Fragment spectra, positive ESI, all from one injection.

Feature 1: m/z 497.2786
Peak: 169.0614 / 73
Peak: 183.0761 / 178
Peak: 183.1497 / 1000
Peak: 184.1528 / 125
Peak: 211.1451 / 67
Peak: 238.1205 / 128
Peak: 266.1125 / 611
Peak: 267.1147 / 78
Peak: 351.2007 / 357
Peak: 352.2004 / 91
Likely formula C23H37N5O7 ([M+H]+, ion C23H38N5O7+). Likely class: Polypeptides. What was isolated is the M+1 isotope of that ion. Eluted at 3.3 min.

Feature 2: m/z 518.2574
Peak: 110.0723 / 66 [C5H8N3+]
Peak: 129.1020 / 76 [C6H13N2O+]
Peak: 229.1513 / 59 [C9H22N2NaO3+]
Peak: 306.1069 / 441
Peak: 373.1816 / 107
Peak: 401.1775 / 62
Peak: 419.1904 / 1000
Peak: 420.1955 / 189
Peak: 473.2490 / 63
Peak: 518.2596 / 834 [C23H37N5NaO7+ precursor]
Likely formula C23H37N5O7 ([M+Na]+, ion C23H37N5NaO7+). Eluted at 3.3 min.
Chance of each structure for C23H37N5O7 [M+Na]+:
- CC(C)CC(NC(=O)C1CCCN1C(=O)CNC(=O)C1CCC(=O)N1)C(=O)NC(C(=O)O)C(C)C (in silico) 0.06
- CCC(C)C(NC(=O)C1CCCN1C(=O)CNC(=O)C1CCC(=O)N1)C(=O)NC(C(=O)O)C(C)C (in silico) 0.06
- none of these 0.88

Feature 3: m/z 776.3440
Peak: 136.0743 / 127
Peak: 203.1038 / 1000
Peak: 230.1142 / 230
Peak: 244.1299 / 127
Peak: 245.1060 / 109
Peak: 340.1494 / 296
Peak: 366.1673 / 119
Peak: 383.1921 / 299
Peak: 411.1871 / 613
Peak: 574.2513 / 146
Likely formula C35H49N7O13 ([M+H]+, ion C35H50N7O13+). Likely class: Polypeptides. Eluted at 3.3 min.
Chance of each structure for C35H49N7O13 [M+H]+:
- CC(C)CC(NC(=O)C1CCC(=O)N1)C(=O)NC(CC(=O)O)C(=O)NC(C)C(=O)NC(Cc1ccc(O)cc1)C(=O)N1CCCC1C(=O)NC(CO)C(=O)O (in silico) 0.10
- none of these 0.90

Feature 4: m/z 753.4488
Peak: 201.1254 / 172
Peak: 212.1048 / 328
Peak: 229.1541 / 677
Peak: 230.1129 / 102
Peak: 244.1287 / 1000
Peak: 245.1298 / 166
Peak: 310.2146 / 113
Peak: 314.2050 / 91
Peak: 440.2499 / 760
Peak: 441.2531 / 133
Likely formula C35H60N8O10 ([M+H]+, ion C35H61N8O10+). Eluted at 3.3 min.

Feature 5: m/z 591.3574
Peak: 87.0434 / 117 [C4H7O2+]
Peak: 89.0593 / 297 [C4H9O2+]
Peak: 102.0562 / 111
Peak: 133.0863 / 1000 [C6H13O3+]
Peak: 177.1118 / 374 [C8H17O4+]
Peak: 183.1517 / 130
Peak: 197.1246 / 103
Peak: 211.1421 / 117
Peak: 212.1487 / 125
Peak: 263.1489 / 274 [C12H23O6+]
Tentatively HO-PEG13-OH, OCCOCCOCCOCCOCCOCCOCCOCCOCCOCCOCCOCCOCCO (C26H54O14, [M+H]+). Likely class: Organooxygen compounds. Eluted at 3.3 min.
Chance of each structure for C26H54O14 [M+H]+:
- HO-PEG13-OH, OCCOCCOCCOCCOCCOCCOCCOCCOCCOCCOCCOCCOCCO 0.63
- none of these 0.37

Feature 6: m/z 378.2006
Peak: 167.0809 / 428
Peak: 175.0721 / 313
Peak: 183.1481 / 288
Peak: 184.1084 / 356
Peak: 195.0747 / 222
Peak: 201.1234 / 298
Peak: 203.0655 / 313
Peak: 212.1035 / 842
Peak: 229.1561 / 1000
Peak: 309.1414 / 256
Likely magnesium adduct ion: MgC18H30N2O5+. Eluted at 3.3 min.

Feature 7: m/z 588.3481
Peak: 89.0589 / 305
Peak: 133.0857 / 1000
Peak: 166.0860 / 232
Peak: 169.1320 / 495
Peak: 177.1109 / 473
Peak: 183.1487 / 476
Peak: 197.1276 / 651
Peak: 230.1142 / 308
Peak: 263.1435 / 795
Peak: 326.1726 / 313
Low-mass fragments fit 89.0589 C4H9O2+. Possible markers: 89.0589 (polyethylene glycol unit). Eluted at 3.3 min.

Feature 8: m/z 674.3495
Peak: 120.0807 / 294 [C8H10N+]
Peak: 217.1326 / 1000 [C13H17N2O+]
Peak: 226.1180 / 234 [C10H16N3O3+]
Peak: 229.1541 / 165 [C11H21N2O3+]
Peak: 230.1120 / 155
Peak: 245.1295 / 747
Peak: 323.1722 / 170
Peak: 430.2308 / 345
Peak: 527.2811 / 658
Peak: 674.3464 / 518 [C32H48N7O9+ precursor]
Likely CC(C)C(NC(=O)C(CO)NC(=O)C(CCC(N)=O)NC(=O)C1CCCN1C(=O)C1CCCN1C(=O)C(N)Cc1ccccc1)C(=O)O or a close isomer (C32H47N7O9, [M+H]+). Likely class: Polypeptides. Eluted at 3.4 min.
Chance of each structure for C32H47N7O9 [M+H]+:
- CC(C)C(NC(=O)C(CO)NC(=O)C(CCC(N)=O)NC(=O)C1CCCN1C(=O)C1CCCN1C(=O)C(N)Cc1ccccc1)C(=O)O 0.71
- none of these 0.29

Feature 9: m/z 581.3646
Peak: 169.1336 / 1000 [C9H17N2O+]
Peak: 186.1221 / 219
Peak: 197.1280 / 855 [C10H17N2O2+]
Peak: 213.0872 / 326
Peak: 215.1408 / 286
Peak: 229.1530 / 271 [C11H21N2O3+]
Peak: 230.1123 / 574 [C9H16N3O4+]
Peak: 272.1614 / 295
Peak: 385.2439 / 166
Peak: 581.3662 / 257 [C28H49N6O7+ precursor]
[M+H]+ of C28H48N6O7; a weak lead is CC(C)CC(NC(=O)C(NC(=O)C1CCCN1)C(C)C)C(=O)NCC(=O)N1CCCC1C(=O)NC(C(=O)O)C(C)C or something close to it. Eluted at 3.4 min.
Chance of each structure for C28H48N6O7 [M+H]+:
- CC(C)CC(NC(=O)C(NC(=O)C1CCCN1)C(C)C)C(=O)NCC(=O)N1CCCC1C(=O)NC(C(=O)O)C(C)C 0.41
- none of these 0.59

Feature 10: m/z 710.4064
Peak: 215.1385 / 1000 [C10H19N2O3+]
Peak: 272.1607 / 510
Peak: 280.1651 / 336 [C14H22N3O3+]
Peak: 326.1710 / 366
Peak: 385.2449 / 294
Peak: 393.2487 / 296
Peak: 439.2545 / 287
Peak: 478.2666 / 254
Peak: 496.2759 / 341
Peak: 710.4097 / 535 [C33H56N7O10+ precursor]
[M+H]+ of C33H55N7O10; a weak lead is CC(C)CC(NC(=O)C(NC(=O)C1CCCN1C(=O)C(N)CCC(=O)O)C(C)C)C(=O)NCC(=O)N1CCCC1C(=O)NC(C(=O)O)C(C)C or something close to it. Likely class: Polypeptides. Eluted at 3.4 min.
Chance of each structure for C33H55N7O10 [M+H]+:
- CC(C)CC(NC(=O)C(NC(=O)C1CCCN1C(=O)C(N)CCC(=O)O)C(C)C)C(=O)NCC(=O)N1CCCC1C(=O)NC(C(=O)O)C(C)C 0.66
- none of these 0.34

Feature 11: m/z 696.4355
Peak: 87.0419 / 82
Peak: 89.0587 / 250 [C4H9O2+ from *CCOCCO]
Peak: 131.0726 / 68
Peak: 133.0856 / 1000 [C6H13O3+ from *CCOCCOCCO]
Peak: 134.0877 / 83
Peak: 177.1118 / 570 [C8H17O4+ from *CCOCCOCCOCCO]
Peak: 221.1386 / 134 [C10H21O5+ from *CCOCCOCCOCCOCCO]
Peak: 230.1137 / 263
Peak: 255.1316 / 81
Peak: 679.4064 / 84 [C30H63O16+ (loss of NH3)]
Likely HO-PEG15-OH, OCCOCCOCCOCCOCCOCCOCCOCCOCCOCCOCCOCCOCCOCCOCCO (C30H62O16, [M+NH4]+). Likely class: Organooxygen compounds. Eluted at 3.4 min.
Chance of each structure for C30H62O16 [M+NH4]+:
- HO-PEG15-OH, OCCOCCOCCOCCOCCOCCOCCOCCOCCOCCOCCOCCOCCOCCOCCO 0.71
- none of these 0.29

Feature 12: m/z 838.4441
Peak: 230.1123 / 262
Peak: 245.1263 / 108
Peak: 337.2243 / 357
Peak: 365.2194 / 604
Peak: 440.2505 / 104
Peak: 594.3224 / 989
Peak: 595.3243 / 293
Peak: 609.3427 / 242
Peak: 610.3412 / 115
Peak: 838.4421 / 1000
[M+H]+ of C41H59N9O10; a weak lead is CCC(C)C(NC(=O)C1CCCN1C(=O)CNC(=O)C1CCCN1C(=O)C(Cc1ccccc1)NC(=O)C1CCCN1)C(=O)N1CCCC1C(=O)NC(CC(N)=O)C(=O)O or something close to it. Likely class: Peptidomimetics. Eluted at 3.4 min.
Chance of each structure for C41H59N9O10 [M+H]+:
- CCC(C)C(NC(=O)C1CCCN1C(=O)CNC(=O)C1CCCN1C(=O)C(Cc1ccccc1)NC(=O)C1CCCN1)C(=O)N1CCCC1C(=O)NC(CC(N)=O)C(=O)O 0.51
- CC(C)CC(NC(=O)C1CCCN1C(=O)CNC(=O)C1CCCN1C(=O)C(Cc1ccccc1)NC(=O)C1CCCN1)C(=O)N1CCCC1C(=O)NC(CC(N)=O)C(=O)O (in silico) 0.05
- none of these 0.44

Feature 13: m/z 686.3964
Peak: 197.1023 / 74
Peak: 215.1374 / 76
Peak: 229.1533 / 229
Peak: 230.1136 / 86
Peak: 356.2194 / 81
Peak: 413.2348 / 70
Peak: 556.2861 / 69
Peak: 573.3129 / 119
Peak: 669.3721 / 123 [C33H49N8O7+ (loss of NH3)]
Peak: 686.4020 / 1000 [C33H52N9O7+ precursor]
[M+H]+ of C33H51N9O7; a weak lead is CCC(C)C(NC(=O)C1CCCN1C(=O)C(Cc1ccccc1)NC(=O)C1CCCN1C(=O)CNC(=O)C(N)CCCNC(=N)N)C(=O)O or something close to it. Likely class: Polypeptides. A better scan would help confirm this. Eluted at 3.5 min.
Chance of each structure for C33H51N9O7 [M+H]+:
- CCC(C)C(NC(=O)C1CCCN1C(=O)C(Cc1ccccc1)NC(=O)C1CCCN1C(=O)CNC(=O)C(N)CCCNC(=N)N)C(=O)O 0.63
- none of these 0.37

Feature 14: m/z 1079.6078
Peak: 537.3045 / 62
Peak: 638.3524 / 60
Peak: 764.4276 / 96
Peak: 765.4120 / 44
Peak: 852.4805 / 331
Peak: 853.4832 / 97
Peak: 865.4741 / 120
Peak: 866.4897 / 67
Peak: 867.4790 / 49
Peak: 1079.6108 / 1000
Tentative composition C49H83N12O15+. A better scan would help confirm this. Eluted at 3.5 min.

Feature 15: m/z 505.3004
Peak: 86.0957 / 54 [C5H12N+]
Peak: 110.0696 / 58 [C5H8N3+]
Peak: 116.0700 / 75 [C5H10NO2+]
Peak: 136.0746 / 353 [C8H10NO+]
Peak: 172.0620 / 58 [C7H10NO4+]
Peak: 183.1510 / 147 [C10H19N2O+]
Peak: 199.1094 / 71
Peak: 229.1552 / 1000 [C11H21N2O3+]
Peak: 230.1585 / 170
Peak: 249.1585 / 173
[M+H]+ of C26H40N4O6; a weak lead is CCC(C)C(NC(=O)C1CCCN1C(=O)C(NC(=O)C(N)Cc1ccc(O)cc1)C(C)CC)C(=O)O or something close to it. Eluted at 3.5 min.
Chance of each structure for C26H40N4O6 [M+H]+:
- CCC(C)C(NC(=O)C1CCCN1C(=O)C(NC(=O)C(N)Cc1ccc(O)cc1)C(C)CC)C(=O)O 0.38
- CCC(C)C(NC(=O)C1CCCN1C(=O)C(CC(C)C)NC(=O)C(N)Cc1ccc(O)cc1)C(=O)O (in silico) 0.03
- CCC(C)C(NC(=O)C(N)Cc1ccc(O)cc1)C(=O)N1CCCC1C(=O)NC(CC(C)C)C(=O)O (in silico) 0.03
- none of these 0.56

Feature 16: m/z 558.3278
Peak: 171.1500 / 109 [C9H19N2O+]
Peak: 183.1478 / 47
Peak: 195.1109 / 89
Peak: 199.1429 / 49 [C10H19N2O2+]
Peak: 229.1530 / 60 [C11H21N2O3+]
Peak: 263.1381 / 1000 [C14H19N2O3+]
Peak: 264.1422 / 213
Peak: 327.2152 / 44
Peak: 360.1922 / 632 [C19H26N3O4+]
Peak: 361.1941 / 121
Likely CC(C)C(N)C(=O)NC(C(=O)N1CCCC1C(=O)N1CCCC1C(=O)NC(Cc1ccccc1)C(=O)O)C(C)C or a close isomer (C29H43N5O6, [M+H]+). Likely class: Polypeptides. Eluted at 3.5 min.
Chance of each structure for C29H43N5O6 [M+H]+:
- CC(C)C(N)C(=O)NC(C(=O)N1CCCC1C(=O)N1CCCC1C(=O)NC(Cc1ccccc1)C(=O)O)C(C)C 0.75
- none of these 0.25

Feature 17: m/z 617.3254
Peak: 183.1566 / 292
Peak: 211.1443 / 648 [C11H19N2O2+]
Peak: 217.1346 / 258 [C13H17N2O+]
Peak: 244.1302 / 355
Peak: 265.1647 / 291
Peak: 293.1596 / 901
Peak: 316.1877 / 1000
Peak: 326.2098 / 286
Peak: 341.1840 / 317
Peak: 503.2991 / 301
Likely formula C30H44N6O8 ([M+H]+, ion C30H45N6O8+). A better scan would help confirm this. Eluted at 3.5 min.

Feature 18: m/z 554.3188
Peak: 126.0545 / 137 [C6H8NO2+]
Peak: 155.1181 / 158 [C8H15N2O+]
Peak: 195.1126 / 176 [C10H15N2O2+]
Peak: 200.1403 / 246 [C9H18N3O2+]
Peak: 201.1234 / 289 [C9H17N2O3+]
Peak: 229.1532 / 1000 [C11H21N2O3+]
Peak: 263.1403 / 713
Peak: 326.2077 / 909
Peak: 327.2097 / 220
Peak: 360.1956 / 307
Tentative composition C26H44N5O8+. Eluted at 3.5 min.

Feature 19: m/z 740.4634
Peak: 89.0585 / 137 [C4H9O2+]
Peak: 133.0856 / 1000 [C6H13O3+]
Peak: 177.1133 / 678 [C8H17O4+]
Peak: 221.1354 / 128
Peak: 229.1531 / 123
Peak: 230.1112 / 392
Peak: 337.2213 / 168 [C16H33O7+]
Peak: 484.2900 / 108
Peak: 512.2894 / 154
Peak: 740.4592 / 181 [C32H70NO17+ precursor]
Tentatively HO-PEG16-OH, OCCOCCOCCOCCOCCOCCOCCOCCOCCOCCOCCOCCOCCOCCOCCOCCO (C32H66O17, [M+NH4]+). Eluted at 3.5 min.
Chance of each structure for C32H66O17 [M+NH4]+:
- HO-PEG16-OH, OCCOCCOCCOCCOCCOCCOCCOCCOCCOCCOCCOCCOCCOCCOCCOCCO 0.62
- none of these 0.38

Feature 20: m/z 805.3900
Peak: 229.1618 / 69 [C13H25OS+]
Peak: 230.1137 / 121
Peak: 244.1237 / 61
Peak: 279.1186 / 82
Peak: 316.1900 / 74
Peak: 323.1732 / 146
Peak: 428.2136 / 114
Peak: 527.2822 / 1000
Peak: 528.2871 / 217
Peak: 805.3940 / 108 [C37H57N8O10S+ precursor]
Likely formula C37H56N8O10S ([M+H]+, ion C37H57N8O10S+). Eluted at 3.5 min.
Chance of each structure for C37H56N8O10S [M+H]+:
- CSCCC(N)C(=O)NC(Cc1ccccc1)C(=O)N1CCCC1C(=O)N1CCCC1C(=O)NC(CCC(N)=O)C(=O)NC(CO)C(=O)NC(C(=O)O)C(C)C (in silico) 0.21
- none of these 0.79

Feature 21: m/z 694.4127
Peak: 147.0773 / 84 [C5H11N2O3+]
Peak: 169.1342 / 59 [C9H17N2O+]
Peak: 227.1735 / 146 [C12H23N2O2+]
Peak: 244.1293 / 1000
Peak: 245.1296 / 174
Peak: 255.1707 / 295 [C13H23N2O3+]
Peak: 352.2248 / 88
Peak: 440.2477 / 96
Peak: 441.2506 / 53
Peak: 451.2910 / 65
Likely formula C33H55N7O9 ([M+H]+, ion C33H56N7O9+). Eluted at 3.5 min.

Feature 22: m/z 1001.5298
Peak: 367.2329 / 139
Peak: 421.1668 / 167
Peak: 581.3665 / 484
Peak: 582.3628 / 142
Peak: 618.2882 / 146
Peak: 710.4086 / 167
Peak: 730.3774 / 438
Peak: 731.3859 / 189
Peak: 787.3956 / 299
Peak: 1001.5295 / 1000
Tentative composition C47H73N10O14+. Eluted at 3.6 min.
Chance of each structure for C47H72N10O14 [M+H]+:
- CC(C)CC(NC(=O)C(NC(=O)C1CCCN1C(=O)C(CCC(=O)O)NC(=O)C(CCC(N)=O)NC(=O)C(N)Cc1ccc(O)cc1)C(C)C)C(=O)NCC(=O)N1CCCC1C(=O)NC(C(=O)O)C(C)C 0.20
- none of these 0.80

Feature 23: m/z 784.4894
Peak: 89.0610 / 131 [C4H9O2+]
Peak: 133.0853 / 1000 [C6H13O3+]
Peak: 177.1149 / 202
Peak: 186.1253 / 119
Peak: 221.1360 / 137 [C10H21O5+]
Peak: 230.1104 / 107
Peak: 244.1301 / 495
Peak: 265.1590 / 150 [C19H21O+]
Peak: 357.2112 / 130 [C15H33O9+]
Peak: 784.4932 / 140 [C34H74NO18+ precursor]
Tentative composition C34H74NO18+. Eluted at 3.6 min.

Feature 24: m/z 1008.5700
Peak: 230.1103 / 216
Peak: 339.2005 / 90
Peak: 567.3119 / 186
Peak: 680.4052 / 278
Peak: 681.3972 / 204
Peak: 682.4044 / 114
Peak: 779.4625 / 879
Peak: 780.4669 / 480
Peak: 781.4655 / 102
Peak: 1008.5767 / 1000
[M+H]+ of C46H77N11O14; a weak lead is CCC(C)C(NC(=O)C(CCC(=O)O)NC(=O)C(CC(C)C)NC(=O)C(CCC(N)=O)NC(=O)C1CCCN1C(=O)C(N)C(C)C)C(=O)NC(C(=O)N1CCCC1C(=O)NC(CC(N)=O)C(=O)O)C(C)C or something close to it. Eluted at 3.6 min.
Chance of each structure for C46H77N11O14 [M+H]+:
- CCC(C)C(NC(=O)C(CCC(=O)O)NC(=O)C(CC(C)C)NC(=O)C(CCC(N)=O)NC(=O)C1CCCN1C(=O)C(N)C(C)C)C(=O)NC(C(=O)N1CCCC1C(=O)NC(CC(N)=O)C(=O)O)C(C)C 0.59
- none of these 0.41

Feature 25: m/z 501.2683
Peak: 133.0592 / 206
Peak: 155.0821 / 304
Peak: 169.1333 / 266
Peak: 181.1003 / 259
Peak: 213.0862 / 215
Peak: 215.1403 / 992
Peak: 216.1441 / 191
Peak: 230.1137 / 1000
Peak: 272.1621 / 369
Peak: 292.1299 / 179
Not annotated. Eluted at 3.6 min.

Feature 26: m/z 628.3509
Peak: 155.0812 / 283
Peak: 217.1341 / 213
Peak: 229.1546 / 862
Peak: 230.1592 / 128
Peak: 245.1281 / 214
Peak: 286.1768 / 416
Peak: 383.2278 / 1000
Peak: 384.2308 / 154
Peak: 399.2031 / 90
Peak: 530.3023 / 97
Likely formula C32H46N6O7 ([M+H]+, ion C32H47N6O7+). What was isolated is the M+1 isotope of that ion. Eluted at 3.6 min.

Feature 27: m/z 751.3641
Peak: 166.0874 / 351 [C9H12NO2+]
Peak: 197.1295 / 279 [C10H17N2O2+]
Peak: 233.1274 / 334 [C13H17N2O2+]
Peak: 261.1234 / 562 [C14H17N2O3+]
Peak: 263.1383 / 1000 [C14H19N2O3+]
Peak: 326.1700 / 626
Peak: 360.1913 / 258
Peak: 461.2416 / 224
Peak: 489.2333 / 908
Peak: 751.3700 / 330 [C38H51N6O10+ precursor]
Likely CC(C)C(NC(=O)C1CCCN1C(=O)C(N)Cc1ccc(O)cc1)C(=O)NC(CCC(=O)O)C(=O)N1CCCC1C(=O)NC(Cc1ccccc1)C(=O)O or a close isomer (C38H50N6O10, [M+H]+). Likely class: Carboxylic acids and derivatives. Eluted at 3.6 min.
Chance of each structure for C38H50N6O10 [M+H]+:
- CC(C)C(NC(=O)C1CCCN1C(=O)C(N)Cc1ccc(O)cc1)C(=O)NC(CCC(=O)O)C(=O)N1CCCC1C(=O)NC(Cc1ccccc1)C(=O)O 0.77
- none of these 0.23

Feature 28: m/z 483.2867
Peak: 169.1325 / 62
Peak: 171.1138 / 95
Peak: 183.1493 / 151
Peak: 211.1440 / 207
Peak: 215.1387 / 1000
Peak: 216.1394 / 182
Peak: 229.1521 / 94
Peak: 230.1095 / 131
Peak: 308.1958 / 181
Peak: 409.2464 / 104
Formula candidates: C28H39N2O5+ 0.18. Eluted at 3.6 min.

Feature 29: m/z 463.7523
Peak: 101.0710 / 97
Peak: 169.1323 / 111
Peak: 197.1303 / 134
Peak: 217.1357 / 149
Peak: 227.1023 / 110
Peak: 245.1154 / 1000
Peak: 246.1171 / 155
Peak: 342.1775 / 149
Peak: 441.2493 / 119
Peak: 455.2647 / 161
Low-mass fragments fit 101.0710 C4H9N2O+. Eluted at 3.6 min.

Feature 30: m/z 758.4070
Peak: 217.1332 / 148 [C13H17N2O+]
Peak: 227.1020 / 222
Peak: 245.1277 / 122 [C14H17N2O2+]
Peak: 268.1653 / 117 [C13H22N3O3+]
Peak: 344.1810 / 1000
Peak: 345.1841 / 172
Peak: 491.2486 / 54
Peak: 588.3020 / 316
Peak: 589.3068 / 88
Peak: 758.4082 / 82 [C37H56N7O10+ precursor]
Likely formula C37H55N7O10 ([M+H]+, ion C37H56N7O10+). Likely class: Carboxylic acids and derivatives. Eluted at 3.6 min.
Chance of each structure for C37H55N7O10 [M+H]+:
- CC(NC(=O)C(N)C(C)C)C(=O)N1CCCC1C(=O)NC(Cc1ccccc1)C(=O)N1CCCC1C(=O)NC(CCC(=O)O)C(=O)NC(C(=O)O)C(C)C (in silico) 0.22
- none of these 0.78

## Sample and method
MS platform: maXis
Setting: bioreactor
Treatment: Leucochoic acid
Time: 3 h
Title: Bile Acid Bioreactor Samples
Tags: Bile Acids
